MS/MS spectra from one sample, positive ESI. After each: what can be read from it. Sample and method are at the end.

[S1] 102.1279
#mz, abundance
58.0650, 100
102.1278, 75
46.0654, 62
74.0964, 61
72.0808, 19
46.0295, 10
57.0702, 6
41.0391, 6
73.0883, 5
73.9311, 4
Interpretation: [M+H]+ of C6H15N, probably Triethylamine, CCN(CC)CC. Class: Organonitrogen compounds.
Fragment ions: 41.0391 C3H5+ | 46.0654 C2H8N+ | 57.0702 C4H9+ | 58.0650 C3H8N+ | 72.0808 C4H10N+ | 74.0964 C4H12N+ | 102.1278 precursor
Structure candidates for C6H15N [M+H]+, most likely first: Triethylamine, CCN(CC)CC: 0.80 | none of these: 0.20

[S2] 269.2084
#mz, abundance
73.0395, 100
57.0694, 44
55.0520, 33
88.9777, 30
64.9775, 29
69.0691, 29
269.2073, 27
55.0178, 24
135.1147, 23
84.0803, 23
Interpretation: Small ions: 69.0691 C5H9+, 57.0694 C4H9+, 55.0178 C3H3O+.

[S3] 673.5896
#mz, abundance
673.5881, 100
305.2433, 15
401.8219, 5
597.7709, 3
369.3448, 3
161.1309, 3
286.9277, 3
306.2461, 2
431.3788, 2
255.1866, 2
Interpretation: Tentatively the lipid CE 18:1 (C45H78O2, [M+Na]+).

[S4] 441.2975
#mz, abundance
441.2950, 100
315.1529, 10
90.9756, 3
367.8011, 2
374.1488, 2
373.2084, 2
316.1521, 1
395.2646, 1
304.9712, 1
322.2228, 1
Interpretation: The ion is C26H42NaO4+. This ion alone may not settle the call.

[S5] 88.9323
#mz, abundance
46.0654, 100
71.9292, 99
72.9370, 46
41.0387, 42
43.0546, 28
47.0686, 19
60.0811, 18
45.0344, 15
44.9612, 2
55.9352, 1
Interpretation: Probably not a sample metabolite as such: iron adduct ion, FeHO2+.

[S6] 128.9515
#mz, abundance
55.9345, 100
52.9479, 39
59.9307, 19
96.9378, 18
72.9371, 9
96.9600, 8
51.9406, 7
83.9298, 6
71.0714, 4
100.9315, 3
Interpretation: Likely inorganic or metal-containing ion.

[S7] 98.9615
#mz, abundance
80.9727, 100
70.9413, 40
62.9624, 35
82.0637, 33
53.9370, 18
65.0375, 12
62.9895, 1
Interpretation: Likely inorganic or metal-containing ion.

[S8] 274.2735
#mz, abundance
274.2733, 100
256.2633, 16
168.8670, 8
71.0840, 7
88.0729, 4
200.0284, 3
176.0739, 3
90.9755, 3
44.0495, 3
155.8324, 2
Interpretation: The ion is C16H36NO2+.

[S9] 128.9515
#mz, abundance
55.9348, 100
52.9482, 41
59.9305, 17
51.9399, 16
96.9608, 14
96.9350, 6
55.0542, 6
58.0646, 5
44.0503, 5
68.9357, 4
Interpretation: Likely inorganic or metal-containing ion.

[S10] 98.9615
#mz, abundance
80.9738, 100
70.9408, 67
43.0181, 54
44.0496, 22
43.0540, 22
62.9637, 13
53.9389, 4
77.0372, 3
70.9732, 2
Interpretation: Likely inorganic or metal-containing ion.

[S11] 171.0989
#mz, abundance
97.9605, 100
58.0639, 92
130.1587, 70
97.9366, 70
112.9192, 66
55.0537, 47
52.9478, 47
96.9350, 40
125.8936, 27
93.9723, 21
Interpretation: No confident match or formula.

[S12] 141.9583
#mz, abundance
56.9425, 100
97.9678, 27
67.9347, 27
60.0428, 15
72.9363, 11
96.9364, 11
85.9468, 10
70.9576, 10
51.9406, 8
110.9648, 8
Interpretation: Likely inorganic or metal-containing ion.

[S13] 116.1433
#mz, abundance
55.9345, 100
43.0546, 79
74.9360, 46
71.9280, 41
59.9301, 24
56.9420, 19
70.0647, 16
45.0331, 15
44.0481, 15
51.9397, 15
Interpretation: The ion is C7H18N+. Much of the strong signal is not assigned to this ion.

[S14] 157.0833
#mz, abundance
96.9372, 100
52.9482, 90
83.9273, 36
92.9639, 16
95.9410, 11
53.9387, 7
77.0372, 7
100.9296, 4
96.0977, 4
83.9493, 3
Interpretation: Likely inorganic or metal-containing ion.

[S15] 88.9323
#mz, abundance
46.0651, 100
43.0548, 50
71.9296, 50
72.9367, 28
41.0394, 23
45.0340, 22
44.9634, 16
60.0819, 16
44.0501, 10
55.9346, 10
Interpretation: Probably not a sample metabolite as such: iron adduct ion, FeHO2+.

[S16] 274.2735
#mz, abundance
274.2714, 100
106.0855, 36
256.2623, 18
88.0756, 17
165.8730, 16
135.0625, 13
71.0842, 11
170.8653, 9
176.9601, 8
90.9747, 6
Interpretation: Mass differences fit H2O to 256.2623. Small ions: 106.0855 C4H12NO2+, 88.0756 C4H10NO+. Ranked ion formulas (unconfirmed): C16H36NO2+, score 0.42. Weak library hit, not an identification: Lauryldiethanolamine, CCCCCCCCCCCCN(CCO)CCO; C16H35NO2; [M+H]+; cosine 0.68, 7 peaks.

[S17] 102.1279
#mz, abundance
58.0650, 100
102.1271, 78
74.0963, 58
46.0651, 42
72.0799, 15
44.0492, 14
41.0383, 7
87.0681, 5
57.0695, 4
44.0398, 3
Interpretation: [M+H]+ of C6H15N, probably Triethylamine, CCN(CC)CC. Class: Organonitrogen compounds.
Fragment ions: 41.0383 C3H5+ | 44.0492 C2H6N+ | 46.0651 C2H8N+ | 58.0650 C3H8N+ | 72.0799 C4H10N+ | 74.0963 C4H12N+ | 102.1271 precursor
Structure candidates for C6H15N [M+H]+, most likely first: Triethylamine, CCN(CC)CC: 0.80 | none of these: 0.20

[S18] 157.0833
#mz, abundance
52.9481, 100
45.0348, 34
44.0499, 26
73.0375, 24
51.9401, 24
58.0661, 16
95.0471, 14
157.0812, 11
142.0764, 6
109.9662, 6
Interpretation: Likely inorganic or metal-containing ion. A better scan would help confirm this.

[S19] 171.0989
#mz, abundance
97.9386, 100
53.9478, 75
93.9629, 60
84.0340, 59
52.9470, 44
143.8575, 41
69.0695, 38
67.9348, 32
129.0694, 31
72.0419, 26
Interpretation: No annotation.

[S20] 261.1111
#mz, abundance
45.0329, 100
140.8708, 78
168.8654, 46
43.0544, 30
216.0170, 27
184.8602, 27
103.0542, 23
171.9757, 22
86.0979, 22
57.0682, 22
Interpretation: Small ions: 103.0542 C8H7+, 45.0329 C2H5O+, 43.0544 C3H7+.

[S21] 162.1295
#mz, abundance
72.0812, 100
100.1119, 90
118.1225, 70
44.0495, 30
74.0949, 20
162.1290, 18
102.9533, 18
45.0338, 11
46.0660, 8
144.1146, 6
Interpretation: Small ions: 100.1119 C6H14N+, 44.0495 C2H6N+.

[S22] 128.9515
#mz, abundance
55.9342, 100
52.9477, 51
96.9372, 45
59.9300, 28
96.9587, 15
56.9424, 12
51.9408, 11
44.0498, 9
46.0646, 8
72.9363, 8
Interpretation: Likely inorganic or metal-containing ion.

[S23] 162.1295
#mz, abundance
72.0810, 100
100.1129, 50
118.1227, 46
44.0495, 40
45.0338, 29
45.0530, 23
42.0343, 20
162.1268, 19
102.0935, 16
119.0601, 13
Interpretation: Small ions: 72.0810 C4H10N+, 44.0495 C2H6N+, 42.0343 C2H4N+.

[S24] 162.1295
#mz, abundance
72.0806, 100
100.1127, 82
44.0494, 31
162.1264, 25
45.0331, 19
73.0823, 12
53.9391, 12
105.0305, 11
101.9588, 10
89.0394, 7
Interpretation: Small ions: 72.0806 C4H10N+, 44.0494 C2H6N+.

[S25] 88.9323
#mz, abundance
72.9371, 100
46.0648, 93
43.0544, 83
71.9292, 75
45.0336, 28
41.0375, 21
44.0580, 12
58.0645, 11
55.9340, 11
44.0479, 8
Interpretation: Probably not a sample metabolite as such: iron adduct ion, FeHO2+.

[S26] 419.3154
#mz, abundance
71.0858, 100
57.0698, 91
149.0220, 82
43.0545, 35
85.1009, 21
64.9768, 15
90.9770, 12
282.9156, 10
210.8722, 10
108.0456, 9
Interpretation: Tentatively Diisononyl phthalate, CC(C)CCCCCCOC(=O)c1ccccc1C(=O)OCCCCCCC(C)C or a related isomer (C26H42O4, [M+H]+). Class: Benzene and substituted derivatives. A better scan would help confirm this.
Fragment ions: 43.0545 C3H7+ | 57.0698 C4H9+ | 71.0858 C5H11+ | 85.1009 C6H13+ | 149.0220 C8H5O3+
Structure candidates for C26H42O4 [M+H]+, most likely first: Diisononyl phthalate, CC(C)CCCCCCOC(=O)c1ccccc1C(=O)OCCCCCCC(C)C: 0.54 | Bis(3,5,5-trimethylhexyl) phthalate, CC(CCOC(=O)c1ccccc1C(=O)OCCC(C)CC(C)(C)C)CC(C)(C)C: 0.05 | bis(2,4-dimethylheptyl) benzene-1,2-dicarboxylate, CCCC(C)CC(C)COC(=O)c1ccccc1C(=O)OCC(C)CC(C)CCC: 0.03 | none of these: 0.38

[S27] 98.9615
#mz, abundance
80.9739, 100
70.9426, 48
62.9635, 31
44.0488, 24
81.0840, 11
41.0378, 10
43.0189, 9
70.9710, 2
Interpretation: Likely inorganic or metal-containing ion.

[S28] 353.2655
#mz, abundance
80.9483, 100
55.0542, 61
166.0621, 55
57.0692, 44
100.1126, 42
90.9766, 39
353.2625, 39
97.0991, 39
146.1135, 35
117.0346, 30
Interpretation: Small ions: 100.1126 C6H14N+, 57.0692 C4H9+, 55.0542 C4H7+.

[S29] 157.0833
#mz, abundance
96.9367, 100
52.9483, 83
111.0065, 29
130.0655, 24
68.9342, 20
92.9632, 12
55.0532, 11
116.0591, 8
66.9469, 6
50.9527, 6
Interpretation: Likely inorganic or metal-containing ion.

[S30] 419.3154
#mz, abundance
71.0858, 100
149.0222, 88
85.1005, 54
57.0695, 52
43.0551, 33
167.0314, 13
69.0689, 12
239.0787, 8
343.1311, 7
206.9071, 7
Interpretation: Tentative composition C26H43O4+. The call may need more than this one scan.
Fragment ions: 43.0551 C3H7+ | 57.0695 C4H9+ | 69.0689 C5H9+ | 71.0858 C5H11+ | 85.1005 C6H13+ | 149.0222 C8H5O3+

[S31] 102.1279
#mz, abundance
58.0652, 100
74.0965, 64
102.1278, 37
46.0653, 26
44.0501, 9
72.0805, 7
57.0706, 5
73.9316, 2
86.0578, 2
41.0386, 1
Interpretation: [M+H]+ of C6H15N, probably Triethylamine, CCN(CC)CC. Class: Organonitrogen compounds.
Fragment ions: 44.0501 C2H6N+ | 46.0653 C2H8N+ | 57.0706 C4H9+ | 58.0652 C3H8N+ | 72.0805 C4H10N+ | 74.0965 C4H12N+ | 102.1278 precursor
Structure candidates for C6H15N [M+H]+, most likely first: Triethylamine, CCN(CC)CC: 0.80 | none of these: 0.20

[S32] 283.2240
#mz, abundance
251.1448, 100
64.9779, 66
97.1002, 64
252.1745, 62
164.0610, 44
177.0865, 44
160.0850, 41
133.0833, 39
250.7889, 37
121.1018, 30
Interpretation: Small ions: 97.1002 C7H13+.

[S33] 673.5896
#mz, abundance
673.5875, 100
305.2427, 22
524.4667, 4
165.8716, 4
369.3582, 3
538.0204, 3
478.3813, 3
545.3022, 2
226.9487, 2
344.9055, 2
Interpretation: Tentative composition C45H78NaO2+.

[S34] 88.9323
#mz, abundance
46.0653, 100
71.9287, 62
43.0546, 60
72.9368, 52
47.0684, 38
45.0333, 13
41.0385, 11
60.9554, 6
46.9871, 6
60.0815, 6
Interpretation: Probably not a sample metabolite as such: iron adduct ion, FeHO2+.

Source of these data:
Source: Homo sapiens
Mass spectrometer: 6545 Q-TOF LC/MS
Data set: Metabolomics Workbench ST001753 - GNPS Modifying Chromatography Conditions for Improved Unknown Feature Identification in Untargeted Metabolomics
